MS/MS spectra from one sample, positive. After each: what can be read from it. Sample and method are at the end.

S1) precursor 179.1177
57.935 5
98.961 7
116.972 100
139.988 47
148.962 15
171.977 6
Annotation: Ion formula probably C10H15N2O+. Some main peaks are unassigned, so the spectrum may be mixed. It comes off at 10.5 min.

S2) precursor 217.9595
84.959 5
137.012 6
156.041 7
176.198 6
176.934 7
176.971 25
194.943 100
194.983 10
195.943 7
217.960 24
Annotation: Reads as inorganic or metal-containing ion. Confidence 0.80. It comes off at 2.7 min.

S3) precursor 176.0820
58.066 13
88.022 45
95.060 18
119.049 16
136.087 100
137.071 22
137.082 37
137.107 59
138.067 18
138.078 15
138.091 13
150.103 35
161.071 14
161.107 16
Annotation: Unknown. It comes off at 11.4 min.

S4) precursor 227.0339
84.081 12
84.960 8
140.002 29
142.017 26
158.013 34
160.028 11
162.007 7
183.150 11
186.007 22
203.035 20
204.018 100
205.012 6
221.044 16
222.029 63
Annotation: Reads as metal adduct ion. Confidence 0.84. It comes off at 0.3 min.

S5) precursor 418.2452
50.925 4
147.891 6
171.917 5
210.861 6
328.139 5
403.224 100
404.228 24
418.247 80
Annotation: Ion formula probably C26H32N3O2+. This scan alone may not settle the call. Confidence 0.73. It comes off at 8.5 min.
Annotated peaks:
  403.224 = C25H29N3O2+•
  418.247 = C26H32N3O2+ precursor

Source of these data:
Source given for the study: food fermentation metagenome
Instrument: Q Exactive
Preparation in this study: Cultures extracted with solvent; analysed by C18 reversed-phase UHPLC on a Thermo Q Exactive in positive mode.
Method: C18 RP-UHPLC positive, Q Exactive
Data set: cheese cultures - Jan 2018
Tags: cheese, bacteria, fungi, untargeted
Accession: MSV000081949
